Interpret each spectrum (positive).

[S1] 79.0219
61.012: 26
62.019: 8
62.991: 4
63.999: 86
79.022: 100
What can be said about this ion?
Main product ions: 62.991 CH3OS+, 61.012 C2H5S+. Ion formula probably C2H7OS+. RT = 4.5 min.
Possible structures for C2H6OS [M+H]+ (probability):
- Dimethyl sulfoxide, C[S+](C)[O-] (0.31)
- 2-Mercaptoethanol, OCCS (0.04)
- other (0.65)

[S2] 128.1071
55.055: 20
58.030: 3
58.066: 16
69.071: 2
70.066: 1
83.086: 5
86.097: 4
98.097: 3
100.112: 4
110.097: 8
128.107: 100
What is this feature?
Peaks explained: 110.097 C7H12N+, 83.086 C6H11+, 58.066 C3H8N+, 55.055 C4H7+. Likely formula C7H13NO ([M+H]+, ion C7H14NO+). RT = 4.5 min.
Possible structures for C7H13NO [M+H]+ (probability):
- azepane-1-carbaldehyde, O=CN1CCCCCC1 (0.07)
- azocan-2-one, O=C1CCCCCCN1 (0.03)
- other (0.90)

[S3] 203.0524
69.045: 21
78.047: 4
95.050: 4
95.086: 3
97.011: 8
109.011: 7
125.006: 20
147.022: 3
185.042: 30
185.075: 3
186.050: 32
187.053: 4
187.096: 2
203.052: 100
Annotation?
Fragment formulas: 185.042 C12H9S+, 125.006 C6H5OS+, 109.011 C6H5S+, 97.011 C5H5S+, 95.050 C6H7O+. [M+H]+ of C12H10OS; best candidate, uncertain: Diphenylsulfoxide, [O-][S+](c1ccccc1)c1ccccc1. Class: Benzene and substituted derivatives. RT = 4.5 min.
Possible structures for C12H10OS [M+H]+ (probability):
- Diphenylsulfoxide, [O-][S+](c1ccccc1)c1ccccc1 (0.58)
- other (0.42)

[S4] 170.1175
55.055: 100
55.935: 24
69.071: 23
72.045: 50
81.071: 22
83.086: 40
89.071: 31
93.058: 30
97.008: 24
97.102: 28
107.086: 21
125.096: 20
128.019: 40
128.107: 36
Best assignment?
Assigned ions: 128.107 C7H14NO+, 97.102 C7H13+, 83.086 C6H11+, 72.045 C3H6NO+, 69.071 C5H9+, 55.055 C4H7+. Likely formula C9H15NO2 ([M+H]+, ion C9H16NO2+). RT = 4.5 min

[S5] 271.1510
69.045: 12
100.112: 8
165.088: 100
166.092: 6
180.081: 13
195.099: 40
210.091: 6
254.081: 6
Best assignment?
Unknown. RT = 4.5 min

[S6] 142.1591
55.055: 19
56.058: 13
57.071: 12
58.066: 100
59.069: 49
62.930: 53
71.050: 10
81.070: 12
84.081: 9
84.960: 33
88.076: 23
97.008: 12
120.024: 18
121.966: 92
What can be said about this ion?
Ion formula C9H20N+; adduct and structure open. A better scan would help confirm this. Much of the strong signal is not assigned to this ion. RT = 4.5 min

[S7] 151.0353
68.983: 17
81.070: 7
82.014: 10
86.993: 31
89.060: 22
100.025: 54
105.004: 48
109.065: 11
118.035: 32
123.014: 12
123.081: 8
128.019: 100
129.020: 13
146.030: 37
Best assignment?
Reads as magnesium adduct ion (MgC5H7N2O2+). RT = 4.6 min

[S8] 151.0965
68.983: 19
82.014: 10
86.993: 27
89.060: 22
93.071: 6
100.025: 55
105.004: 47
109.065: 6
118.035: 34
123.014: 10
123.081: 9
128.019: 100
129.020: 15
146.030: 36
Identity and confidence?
Ion formula probably C6H15O4+. Much of the strong signal is not assigned to this ion. RT = 4.6 min

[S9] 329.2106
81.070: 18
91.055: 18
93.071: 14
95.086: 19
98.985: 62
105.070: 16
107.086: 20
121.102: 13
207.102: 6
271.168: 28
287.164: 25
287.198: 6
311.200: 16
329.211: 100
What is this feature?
Assigned ions: 287.164 C18H23O3+, 107.086 C8H11+. Likely formula C21H28O3 ([M+H]+, ion C21H29O3+). Class: Benzopyrans. RT = 4.6 min.
Possible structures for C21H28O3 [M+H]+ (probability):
- CCCCCc1cc(O)c2c(c1)OC(C)(C)C1=C2CC(C)CC1=O (0.11)
- CCCCCc1cc(O)c2c(c1)OC(C)(C)C1=C2C(=O)C(C)CC1 (0.05)
- other (0.84)

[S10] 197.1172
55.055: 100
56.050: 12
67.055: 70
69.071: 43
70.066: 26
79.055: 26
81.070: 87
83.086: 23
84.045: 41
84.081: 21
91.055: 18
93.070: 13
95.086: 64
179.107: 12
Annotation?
Losses from the precursor: H2O to 179.107. By mass alone: 95.086 C7H11+, 93.070 C7H9+, 91.055 C7H7+, 83.086 C6H11+, 81.070 C6H9+. Often a marker: 91.055 (benzyl or tropylium); isomers are possible. RT = 4.6 min

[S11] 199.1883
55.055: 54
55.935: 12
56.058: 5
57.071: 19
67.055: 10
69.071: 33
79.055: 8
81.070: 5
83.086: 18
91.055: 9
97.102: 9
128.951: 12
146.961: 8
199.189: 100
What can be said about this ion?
Ion formula C12H24NO+; adduct and structure open. What was isolated is the M+1 isotope of that ion. RT = 4.6 min

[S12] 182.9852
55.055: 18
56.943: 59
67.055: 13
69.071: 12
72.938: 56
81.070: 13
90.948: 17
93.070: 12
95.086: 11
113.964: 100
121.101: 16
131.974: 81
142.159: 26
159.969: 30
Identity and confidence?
Not annotated. RT = 4.7 min

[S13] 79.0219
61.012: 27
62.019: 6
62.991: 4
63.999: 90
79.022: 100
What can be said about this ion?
Main product ions: 62.991 CH3OS+, 61.012 C2H5S+. Ion formula probably C2H7OS+. RT = 4.7 min.
Possible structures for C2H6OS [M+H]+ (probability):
- Dimethyl sulfoxide, C[S+](C)[O-] (0.31)
- 2-Mercaptoethanol, OCCS (0.04)
- other (0.65)

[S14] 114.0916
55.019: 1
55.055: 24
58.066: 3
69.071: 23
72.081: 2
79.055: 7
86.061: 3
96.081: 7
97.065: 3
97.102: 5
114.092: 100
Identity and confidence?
Assigned ions: 96.081 C6H10N+, 86.061 C4H8NO+, 79.055 C6H7+, 69.071 C5H9+, 58.066 C3H8N+, 55.055 C4H7+. [M+H]+ of C6H11NO; best candidate, uncertain: Caprolactam, OC1=NCCCCC1. RT = 4.7 min.
Possible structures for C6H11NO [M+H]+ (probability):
- Caprolactam, OC1=NCCCCC1 (0.53)
- Cyclohexanone oxime, ON=C1CCCCC1 (0.07)
- other (0.40)

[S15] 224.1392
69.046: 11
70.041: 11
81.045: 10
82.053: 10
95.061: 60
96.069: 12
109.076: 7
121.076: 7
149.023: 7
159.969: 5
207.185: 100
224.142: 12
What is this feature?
By mass alone: 121.076 C7H9N2+, 109.076 C6H9N2+, 95.061 C5H7N2+, 81.045 C4H5N2+. RT = 4.7 min

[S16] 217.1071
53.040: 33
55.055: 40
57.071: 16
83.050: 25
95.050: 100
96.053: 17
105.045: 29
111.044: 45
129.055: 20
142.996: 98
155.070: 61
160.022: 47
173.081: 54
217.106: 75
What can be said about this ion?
Main product ions: 173.081 C8H13O4+, 155.070 C8H11O3+, 111.044 C6H7O2+, 95.050 C6H7O+, 55.055 C4H7+, 53.040 C4H5+. [M+H]+ of C10H16O5; a weak lead is Lactone G (AA-DEG), O=C1CCCCC(=O)OCCOCCO1 or something close to it. RT = 4.8 min.
Possible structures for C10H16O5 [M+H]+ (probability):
- Lactone G (AA-DEG), O=C1CCCCC(=O)OCCOCCO1 (0.29)
- other (0.71)

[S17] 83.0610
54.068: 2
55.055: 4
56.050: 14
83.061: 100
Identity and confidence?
Ion formula probably C4H7N2+. RT = 4.8 min.
Possible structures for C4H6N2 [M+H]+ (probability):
- Fomepizole, Cc1cn[nH]c1 (0.07)
- 1-Methylimidazole, Cn1ccnc1 (0.06)
- 4-methylimidazole, Cc1cnc[nH]1 (0.05)
- other (0.82)

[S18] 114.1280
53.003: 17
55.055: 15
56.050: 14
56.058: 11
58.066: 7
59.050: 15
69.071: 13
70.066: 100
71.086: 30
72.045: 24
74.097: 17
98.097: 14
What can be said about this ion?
Fragment formulas: 98.097 C6H12N+, 74.097 C4H12N+, 71.086 C5H11+, 70.066 C4H8N+, 56.050 C3H6N+, 55.055 C4H7+. Ion formula probably C7H16N+. RT = 4.8 min

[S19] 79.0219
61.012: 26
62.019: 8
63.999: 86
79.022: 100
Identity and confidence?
Ion formula probably C2H7OS+. RT = 4.8 min.
Possible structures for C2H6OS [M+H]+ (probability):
- Dimethyl sulfoxide, C[S+](C)[O-] (0.31)
- 2-Mercaptoethanol, OCCS (0.04)
- other (0.65)

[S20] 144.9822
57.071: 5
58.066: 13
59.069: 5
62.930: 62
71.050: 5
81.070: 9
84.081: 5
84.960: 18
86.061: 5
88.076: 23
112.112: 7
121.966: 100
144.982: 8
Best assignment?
Reads as iron adduct ion (FeC3H7NO2+). RT = 4.8 min

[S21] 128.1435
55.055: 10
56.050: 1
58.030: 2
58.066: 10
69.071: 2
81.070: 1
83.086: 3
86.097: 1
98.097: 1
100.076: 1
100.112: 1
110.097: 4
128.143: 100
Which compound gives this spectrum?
Assigned ions: 83.086 C6H11+, 58.066 C3H8N+, 55.055 C4H7+. Likely formula C8H17N ([M+H]+, ion C8H18N+). RT = 4.9 min.
Possible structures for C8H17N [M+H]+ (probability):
- N-ethylhex-2-en-1-amine, CCCC=CCNCC (0.21)
- N-Ethyl-hexahydro-1H-azepine, CCN1CCCCCC1 (0.05)
- N-Ethylcyclohexylamine, CCNC1CCCCC1 (0.03)
- other (0.71)

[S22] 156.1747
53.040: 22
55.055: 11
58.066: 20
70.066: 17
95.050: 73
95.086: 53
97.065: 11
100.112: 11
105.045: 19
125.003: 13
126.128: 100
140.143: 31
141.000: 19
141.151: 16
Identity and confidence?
Main product ions: 55.055 C4H7+, 53.040 C4H5+. Ion formula probably C10H22N+. RT = 4.9 min

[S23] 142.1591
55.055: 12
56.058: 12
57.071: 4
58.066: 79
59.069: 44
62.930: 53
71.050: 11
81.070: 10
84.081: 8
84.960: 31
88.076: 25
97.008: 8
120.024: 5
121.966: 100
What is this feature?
Ion formula C9H20N+; adduct and structure open. A better scan would help confirm this. Much of the strong signal is not assigned to this ion. RT = 4.9 min

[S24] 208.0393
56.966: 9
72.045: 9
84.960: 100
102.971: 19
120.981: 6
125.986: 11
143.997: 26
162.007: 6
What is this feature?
Reads as inorganic or metal-containing ion. RT = 4.9 min

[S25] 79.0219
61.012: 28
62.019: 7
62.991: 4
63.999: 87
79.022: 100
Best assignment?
Assigned ions: 62.991 CH3OS+, 61.012 C2H5S+. Ion formula probably C2H7OS+. RT = 5.0 min.
Possible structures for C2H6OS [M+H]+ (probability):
- Dimethyl sulfoxide, C[S+](C)[O-] (0.31)
- 2-Mercaptoethanol, OCCS (0.04)
- other (0.65)

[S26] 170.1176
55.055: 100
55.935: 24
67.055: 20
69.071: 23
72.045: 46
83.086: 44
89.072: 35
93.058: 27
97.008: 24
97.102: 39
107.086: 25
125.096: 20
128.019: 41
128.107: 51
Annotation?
Main product ions: 128.107 C7H14NO+, 72.045 C3H6NO+, 55.055 C4H7+. Likely formula C9H15NO2 ([M+H]+, ion C9H16NO2+). RT = 5.0 min

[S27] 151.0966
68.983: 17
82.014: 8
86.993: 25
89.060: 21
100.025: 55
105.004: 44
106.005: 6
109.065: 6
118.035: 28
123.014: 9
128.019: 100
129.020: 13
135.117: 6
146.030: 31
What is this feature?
Ion formula probably C6H15O4+. Much of the strong signal is not assigned to this ion. RT = 5.1 min

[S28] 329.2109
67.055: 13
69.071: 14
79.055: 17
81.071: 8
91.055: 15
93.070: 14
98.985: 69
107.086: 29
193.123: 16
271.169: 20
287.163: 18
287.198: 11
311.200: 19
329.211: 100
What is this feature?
Main product ions: 271.169 C18H23O2+, 193.123 C12H17O2+, 107.086 C8H11+, 79.055 C6H7+. Likely formula C21H28O3 ([M+H]+, ion C21H29O3+). Class: Benzopyrans. RT = 5.1 min.
Possible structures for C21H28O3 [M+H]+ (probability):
- CCCCCc1cc(O)c2c(c1)OC(C)(C)C1=C2CC(C)CC1=O (0.11)
- CCCCCc1cc(O)c2c(c1)OC(C)(C)C1=C2C(=O)C(C)CC1 (0.05)
- other (0.84)

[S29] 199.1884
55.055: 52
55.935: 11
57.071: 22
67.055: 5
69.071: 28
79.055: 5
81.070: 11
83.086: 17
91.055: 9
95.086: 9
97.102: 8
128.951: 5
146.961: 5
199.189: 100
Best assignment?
No confident match or formula. RT = 5.1 min

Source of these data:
Species named by the depositors: Water
Method: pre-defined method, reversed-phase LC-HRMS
Material: drinking water passive sampler extract
